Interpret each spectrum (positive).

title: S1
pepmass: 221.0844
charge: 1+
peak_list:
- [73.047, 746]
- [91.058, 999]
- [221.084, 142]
Likely metal adduct ion. RT = 17.4 min

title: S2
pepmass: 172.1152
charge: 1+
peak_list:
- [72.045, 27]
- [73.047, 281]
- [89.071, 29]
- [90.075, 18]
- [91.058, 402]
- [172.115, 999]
No confident formula. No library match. RT = 17.2 min

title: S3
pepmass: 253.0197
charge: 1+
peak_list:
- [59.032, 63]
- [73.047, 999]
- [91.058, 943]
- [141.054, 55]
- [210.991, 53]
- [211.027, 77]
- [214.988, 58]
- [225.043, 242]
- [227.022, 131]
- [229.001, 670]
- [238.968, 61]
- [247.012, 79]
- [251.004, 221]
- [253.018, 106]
Likely iron adduct ion: FeC7H17O4S+. RT = 17.4 min

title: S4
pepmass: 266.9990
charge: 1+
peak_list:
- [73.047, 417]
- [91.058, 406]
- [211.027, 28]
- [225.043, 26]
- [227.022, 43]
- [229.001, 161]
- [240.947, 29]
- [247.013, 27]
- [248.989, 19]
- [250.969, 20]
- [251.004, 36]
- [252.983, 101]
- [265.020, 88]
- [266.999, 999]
Likely metal adduct ion. RT = 17.2 min

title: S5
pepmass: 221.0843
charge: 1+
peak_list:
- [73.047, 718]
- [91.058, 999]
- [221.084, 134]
Likely metal adduct ion. RT = 17.3 min

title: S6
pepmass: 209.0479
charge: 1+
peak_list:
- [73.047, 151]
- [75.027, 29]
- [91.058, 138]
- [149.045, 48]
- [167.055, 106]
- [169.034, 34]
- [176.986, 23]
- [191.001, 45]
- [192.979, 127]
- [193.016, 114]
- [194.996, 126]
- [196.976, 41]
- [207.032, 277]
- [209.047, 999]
Likely siloxane background ion. RT = 17.3 min

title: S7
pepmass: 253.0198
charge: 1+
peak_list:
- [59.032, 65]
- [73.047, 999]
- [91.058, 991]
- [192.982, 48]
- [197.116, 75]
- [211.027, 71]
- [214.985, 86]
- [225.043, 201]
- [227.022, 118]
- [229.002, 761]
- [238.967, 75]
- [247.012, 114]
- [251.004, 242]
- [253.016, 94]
Likely iron adduct ion: FeC7H17O4S+. RT = 17.4 min

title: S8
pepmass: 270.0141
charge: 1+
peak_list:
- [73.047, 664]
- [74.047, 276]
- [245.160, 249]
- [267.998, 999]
Likely siloxane background ion. A better scan would help confirm this. RT = 17.3 min

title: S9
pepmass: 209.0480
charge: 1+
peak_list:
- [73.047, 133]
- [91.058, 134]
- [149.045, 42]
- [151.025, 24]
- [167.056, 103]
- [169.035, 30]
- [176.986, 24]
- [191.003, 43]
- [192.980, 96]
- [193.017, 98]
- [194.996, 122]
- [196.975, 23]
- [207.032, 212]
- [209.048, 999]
Likely siloxane background ion. RT = 17.5 min

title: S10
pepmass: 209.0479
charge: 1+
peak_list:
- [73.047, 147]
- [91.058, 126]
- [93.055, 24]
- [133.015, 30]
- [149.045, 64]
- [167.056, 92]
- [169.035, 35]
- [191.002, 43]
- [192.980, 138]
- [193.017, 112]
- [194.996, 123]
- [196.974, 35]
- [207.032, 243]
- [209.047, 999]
Likely siloxane background ion. RT = 17.4 min

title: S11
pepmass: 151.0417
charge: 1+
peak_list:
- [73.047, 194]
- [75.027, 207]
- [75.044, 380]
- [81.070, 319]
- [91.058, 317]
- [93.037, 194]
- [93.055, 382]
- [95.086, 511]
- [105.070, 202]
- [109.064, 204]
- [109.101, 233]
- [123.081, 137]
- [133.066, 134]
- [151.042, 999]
By mass alone: 93.055 C3H9O3+, 75.044 C3H7O2+. No confident formula. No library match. RT = 17.5 min

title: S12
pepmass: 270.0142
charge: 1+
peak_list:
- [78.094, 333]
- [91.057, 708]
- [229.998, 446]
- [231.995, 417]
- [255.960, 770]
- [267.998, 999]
Likely siloxane background ion. A better scan would help confirm this. RT = 17.2 min

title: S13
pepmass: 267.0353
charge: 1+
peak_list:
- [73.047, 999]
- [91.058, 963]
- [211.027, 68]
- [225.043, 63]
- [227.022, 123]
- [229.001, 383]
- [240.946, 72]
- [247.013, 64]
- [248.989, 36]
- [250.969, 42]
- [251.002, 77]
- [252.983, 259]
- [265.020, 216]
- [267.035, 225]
Likely metal adduct ion. A better scan would help confirm this. RT = 17.4 min

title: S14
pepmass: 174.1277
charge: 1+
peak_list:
- [73.047, 28]
- [75.027, 62]
- [75.044, 32]
- [88.022, 77]
- [93.037, 70]
- [93.055, 45]
- [118.065, 62, "C8H8N+ (C4H8 lost)"]
- [132.081, 202, "C9H10N+ (C3H6 lost)"]
- [144.081, 36, "C10H10N+ (C2H6 lost)"]
- [145.089, 51, "C10H11N+•"]
- [158.096, 40, "C11H12N+ (CH4 lost)"]
- [159.104, 90, "C11H13N+•"]
- [167.055, 52]
- [174.128, 999, "C12H16N+ (precursor)"]
Tentatively 2,2,4-Trimethyl-1,2-dihydroquinoline, CC1=CC(C)(C)Nc2ccccc21 (C12H15N, [M+H]+). RT = 17.5 min.
Candidates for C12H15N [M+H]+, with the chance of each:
2,2,4-Trimethyl-1,2-dihydroquinoline, CC1=CC(C)(C)Nc2ccccc21: 0.66
none of these: 0.34

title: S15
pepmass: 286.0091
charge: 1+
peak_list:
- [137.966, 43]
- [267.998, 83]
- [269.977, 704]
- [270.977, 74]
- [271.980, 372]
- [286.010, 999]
Likely inorganic or metal-containing ion. RT = 17.3 min

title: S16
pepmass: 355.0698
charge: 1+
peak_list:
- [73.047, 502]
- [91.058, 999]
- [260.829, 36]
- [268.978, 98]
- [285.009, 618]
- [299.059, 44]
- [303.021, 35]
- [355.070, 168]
Likely siloxane background ion. RT = 17.5 min

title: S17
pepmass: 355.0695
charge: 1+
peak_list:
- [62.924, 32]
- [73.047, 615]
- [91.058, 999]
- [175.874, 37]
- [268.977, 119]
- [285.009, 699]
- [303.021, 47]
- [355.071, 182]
Likely siloxane background ion. RT = 17.4 min

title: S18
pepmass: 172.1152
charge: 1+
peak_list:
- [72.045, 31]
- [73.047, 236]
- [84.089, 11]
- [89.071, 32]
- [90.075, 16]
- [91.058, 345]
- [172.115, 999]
No confident formula. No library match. RT = 17.5 min

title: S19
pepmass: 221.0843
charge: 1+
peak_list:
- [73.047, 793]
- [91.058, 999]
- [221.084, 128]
Likely metal adduct ion. RT = 17.3 min

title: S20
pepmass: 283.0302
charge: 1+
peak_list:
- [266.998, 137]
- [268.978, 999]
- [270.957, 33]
Likely inorganic or metal-containing ion. RT = 17.5 min

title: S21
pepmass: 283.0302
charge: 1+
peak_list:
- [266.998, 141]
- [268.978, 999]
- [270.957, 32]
Likely inorganic or metal-containing ion. RT = 17.3 min

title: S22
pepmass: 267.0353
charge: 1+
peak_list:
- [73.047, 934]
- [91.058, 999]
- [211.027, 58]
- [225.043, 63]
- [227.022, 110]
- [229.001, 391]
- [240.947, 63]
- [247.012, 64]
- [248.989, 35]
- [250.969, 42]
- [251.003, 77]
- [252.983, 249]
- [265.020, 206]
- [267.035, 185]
Likely metal adduct ion. A better scan would help confirm this. RT = 17.3 min

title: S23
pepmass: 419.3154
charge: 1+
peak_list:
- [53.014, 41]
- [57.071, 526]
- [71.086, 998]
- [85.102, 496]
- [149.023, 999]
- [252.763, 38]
By mass alone: 149.023 C8H5O3+, 85.102 C6H13+, 71.086 C5H11+. Often a marker: 149.023 (phthalate); isomers are possible. No confident formula. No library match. RT = 17.4 min

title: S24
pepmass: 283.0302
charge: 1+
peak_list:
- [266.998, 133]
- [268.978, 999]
Likely inorganic or metal-containing ion. RT = 17.4 min

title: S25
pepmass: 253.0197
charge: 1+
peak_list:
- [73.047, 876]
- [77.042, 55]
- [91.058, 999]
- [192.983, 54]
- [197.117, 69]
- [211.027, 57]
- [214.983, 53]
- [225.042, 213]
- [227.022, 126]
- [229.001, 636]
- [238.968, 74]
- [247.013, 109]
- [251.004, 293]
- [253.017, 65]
Likely iron adduct ion: FeC7H17O4S+. RT = 17.3 min

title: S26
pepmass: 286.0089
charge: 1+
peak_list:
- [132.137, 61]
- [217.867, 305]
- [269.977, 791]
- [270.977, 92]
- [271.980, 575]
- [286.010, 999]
Likely inorganic or metal-containing ion. A better scan would help confirm this. RT = 17.4 min

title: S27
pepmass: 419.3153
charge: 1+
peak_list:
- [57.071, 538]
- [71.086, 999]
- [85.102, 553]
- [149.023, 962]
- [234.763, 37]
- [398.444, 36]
Ranked ion formulas (unconfirmed): C26H43O4+ (score 0.86, explains 71%). If right, neutral C26H42O4, [M+H]+. Under C26H43O4+: fragments: 149.023 C8H5O3+, 85.102 C6H13+, 71.086 C5H11+, 57.071 C4H9+. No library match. RT = 17.5 min

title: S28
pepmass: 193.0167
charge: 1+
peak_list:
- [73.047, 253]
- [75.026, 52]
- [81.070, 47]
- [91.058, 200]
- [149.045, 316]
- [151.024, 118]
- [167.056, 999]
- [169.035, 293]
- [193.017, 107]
Likely siloxane background ion. RT = 17.4 min

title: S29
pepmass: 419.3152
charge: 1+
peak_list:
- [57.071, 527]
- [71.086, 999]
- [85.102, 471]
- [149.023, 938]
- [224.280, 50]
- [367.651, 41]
By mass alone: 149.023 C8H5O3+, 85.102 C6H13+, 71.086 C5H11+. Often a marker: 149.023 (phthalate); isomers are possible. No confident formula. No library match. RT = 17.3 min

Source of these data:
Organism: Nostoc sp. PCC 7120
Mass spectrometer: Q Exactive HF
Study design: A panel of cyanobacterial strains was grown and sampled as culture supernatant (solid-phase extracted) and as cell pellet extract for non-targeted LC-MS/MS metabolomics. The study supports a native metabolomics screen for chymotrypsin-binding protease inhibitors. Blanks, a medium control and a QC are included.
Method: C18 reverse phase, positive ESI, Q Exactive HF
Extract: methanol-water (4:1)
Material: cell pellet
Project: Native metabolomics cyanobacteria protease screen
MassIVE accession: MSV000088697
